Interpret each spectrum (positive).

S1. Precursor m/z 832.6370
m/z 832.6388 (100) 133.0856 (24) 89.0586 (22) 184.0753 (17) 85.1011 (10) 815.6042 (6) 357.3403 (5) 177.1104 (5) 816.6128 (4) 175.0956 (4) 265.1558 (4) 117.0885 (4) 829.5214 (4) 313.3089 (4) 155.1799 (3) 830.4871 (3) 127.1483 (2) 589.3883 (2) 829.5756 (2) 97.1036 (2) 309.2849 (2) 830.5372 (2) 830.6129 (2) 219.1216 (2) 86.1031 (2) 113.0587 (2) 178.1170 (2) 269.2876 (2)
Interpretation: By mass alone: 133.0856 C6H13O3+, 127.1483 C9H19+, 85.1011 C6H13+. tR 7.6 min.

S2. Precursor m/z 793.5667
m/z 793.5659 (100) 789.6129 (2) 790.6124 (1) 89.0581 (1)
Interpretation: Ion formula probably C40H82NaO13+. Another ion of the same compound would help confirm this. tR 7.6 min.

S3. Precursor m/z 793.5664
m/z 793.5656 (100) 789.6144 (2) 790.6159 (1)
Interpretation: Ion formula probably C40H82NaO13+. Another ion of the same compound would help confirm this. tR 7.6 min.

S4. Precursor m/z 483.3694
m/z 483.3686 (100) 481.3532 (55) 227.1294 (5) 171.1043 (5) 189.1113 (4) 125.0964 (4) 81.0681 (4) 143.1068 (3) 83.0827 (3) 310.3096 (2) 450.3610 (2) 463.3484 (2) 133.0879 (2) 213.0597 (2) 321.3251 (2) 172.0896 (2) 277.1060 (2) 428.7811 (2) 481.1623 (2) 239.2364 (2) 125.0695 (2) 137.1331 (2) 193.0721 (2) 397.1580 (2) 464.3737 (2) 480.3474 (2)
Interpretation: Ion formula probably C28H51O6+. A better scan would help confirm this. tR 7.6 min.

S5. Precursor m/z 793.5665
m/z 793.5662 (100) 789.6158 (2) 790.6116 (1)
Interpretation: Ion formula probably C40H82NaO13+. Another ion of the same compound would help confirm this. tR 7.6 min.

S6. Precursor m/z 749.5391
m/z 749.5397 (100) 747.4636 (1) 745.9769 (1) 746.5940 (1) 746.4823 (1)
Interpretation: Ion formula probably C38H78NaO12+. Another ion of the same compound would help confirm this. tR 7.6 min.

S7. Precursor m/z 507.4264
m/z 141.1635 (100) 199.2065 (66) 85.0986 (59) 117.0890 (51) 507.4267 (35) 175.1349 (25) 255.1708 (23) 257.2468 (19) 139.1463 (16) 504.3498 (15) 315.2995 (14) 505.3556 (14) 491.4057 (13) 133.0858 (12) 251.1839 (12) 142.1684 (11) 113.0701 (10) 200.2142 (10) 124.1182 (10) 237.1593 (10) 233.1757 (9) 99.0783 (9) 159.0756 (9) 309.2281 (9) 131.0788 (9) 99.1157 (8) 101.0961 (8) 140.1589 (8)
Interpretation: Ion formula probably C28H59O7+. A better scan would help confirm this. tR 7.6 min.

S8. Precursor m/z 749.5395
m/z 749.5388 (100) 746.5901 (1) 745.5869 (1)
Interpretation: Ion formula probably C38H78NaO12+. Another ion of the same compound would help confirm this. tR 7.6 min.

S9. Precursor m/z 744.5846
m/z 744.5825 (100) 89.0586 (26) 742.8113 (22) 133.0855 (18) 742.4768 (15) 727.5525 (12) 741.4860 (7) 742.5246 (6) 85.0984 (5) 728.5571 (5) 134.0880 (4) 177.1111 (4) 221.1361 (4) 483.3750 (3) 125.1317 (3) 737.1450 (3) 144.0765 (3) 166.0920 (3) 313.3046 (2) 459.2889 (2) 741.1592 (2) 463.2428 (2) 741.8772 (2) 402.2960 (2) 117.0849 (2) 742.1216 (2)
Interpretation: Ion formula probably C38H82NO12+. A better scan would help confirm this. tR 7.6 min.

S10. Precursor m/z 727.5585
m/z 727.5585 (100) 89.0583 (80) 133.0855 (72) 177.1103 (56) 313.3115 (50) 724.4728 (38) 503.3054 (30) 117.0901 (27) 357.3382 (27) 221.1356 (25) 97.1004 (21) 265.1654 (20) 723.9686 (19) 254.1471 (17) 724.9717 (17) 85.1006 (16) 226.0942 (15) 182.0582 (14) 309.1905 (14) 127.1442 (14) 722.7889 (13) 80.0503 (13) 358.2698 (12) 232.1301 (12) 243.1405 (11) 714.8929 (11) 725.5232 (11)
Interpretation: Ion formula probably C38H79O12+. A better scan would help confirm this. tR 7.6 min.

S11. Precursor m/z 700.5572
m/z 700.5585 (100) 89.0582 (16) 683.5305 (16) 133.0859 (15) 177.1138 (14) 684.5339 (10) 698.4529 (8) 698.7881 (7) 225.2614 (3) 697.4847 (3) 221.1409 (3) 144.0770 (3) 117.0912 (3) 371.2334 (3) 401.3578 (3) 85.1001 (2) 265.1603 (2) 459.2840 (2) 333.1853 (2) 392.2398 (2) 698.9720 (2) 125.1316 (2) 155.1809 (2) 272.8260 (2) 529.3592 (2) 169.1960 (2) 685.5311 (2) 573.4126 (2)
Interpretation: Ion formula probably C36H78NO11+. tR 7.7 min.

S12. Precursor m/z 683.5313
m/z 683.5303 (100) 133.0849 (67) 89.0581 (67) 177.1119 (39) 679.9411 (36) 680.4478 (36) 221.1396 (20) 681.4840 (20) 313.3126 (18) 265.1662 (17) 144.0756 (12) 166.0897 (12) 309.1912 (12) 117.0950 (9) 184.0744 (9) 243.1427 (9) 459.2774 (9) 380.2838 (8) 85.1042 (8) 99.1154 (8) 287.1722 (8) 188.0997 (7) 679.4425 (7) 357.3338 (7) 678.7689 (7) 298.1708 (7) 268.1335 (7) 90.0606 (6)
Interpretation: Ion formula probably C36H75O11+. A better scan would help confirm this. tR 7.7 min.

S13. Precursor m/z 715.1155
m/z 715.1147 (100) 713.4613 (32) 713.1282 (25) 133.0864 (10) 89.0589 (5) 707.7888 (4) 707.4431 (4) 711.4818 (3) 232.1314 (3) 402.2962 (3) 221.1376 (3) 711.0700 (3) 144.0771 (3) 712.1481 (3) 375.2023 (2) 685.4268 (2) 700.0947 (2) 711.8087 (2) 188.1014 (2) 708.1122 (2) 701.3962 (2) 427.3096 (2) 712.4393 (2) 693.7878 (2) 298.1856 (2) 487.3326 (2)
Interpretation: By mass alone: 133.0864 C6H13O3+, 89.0589 C4H9O2+. tR 7.7 min.

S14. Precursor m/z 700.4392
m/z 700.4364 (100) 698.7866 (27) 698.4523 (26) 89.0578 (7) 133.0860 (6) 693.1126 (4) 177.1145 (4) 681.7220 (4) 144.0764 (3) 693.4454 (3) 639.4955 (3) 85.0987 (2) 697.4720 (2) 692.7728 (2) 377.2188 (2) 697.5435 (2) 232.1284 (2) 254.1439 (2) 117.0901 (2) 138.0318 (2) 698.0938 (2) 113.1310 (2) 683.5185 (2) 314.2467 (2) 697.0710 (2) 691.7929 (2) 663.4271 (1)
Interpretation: By mass alone: 144.0764 C5H10N3O2+, 133.0860 C6H13O3+. tR 7.7 min.

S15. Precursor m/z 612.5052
m/z 612.5034 (100)[precursor] 595.4777 (47)[C32H67O9+ (loss of NH3)] 133.0857 (19) 596.4819 (18) 89.0573 (17) 177.1124 (12) 313.3109 (7)[C20H41O2+] 371.2236 (7) 609.4644 (5) 597.4943 (4) 221.1372 (3) 117.0904 (3)[C6H13O2+] 552.4488 (3) 551.4524 (3)[C30H63O8+ (loss of C2H7NO)] 309.1882 (3) 125.1325 (3)[C9H17+] 401.3594 (2) 439.3563 (2) 610.4310 (2) 358.3334 (2) 610.9542 (2) 283.2599 (2) 610.3649 (2) 511.3980 (2) 310.2410 (2) 141.1648 (2) 602.9194 (2) 598.4667 (2)
Interpretation: Ion formula probably C32H70NO9+. A better scan would help confirm this. tR 7.7 min.
Chance of each structure for C32H66O9 [M+NH4]+: CCCCCCCCCCCCCCCCOCCOCCOCCOCCOCCOCCOCCOCCO, p=32%; something else, p=68%
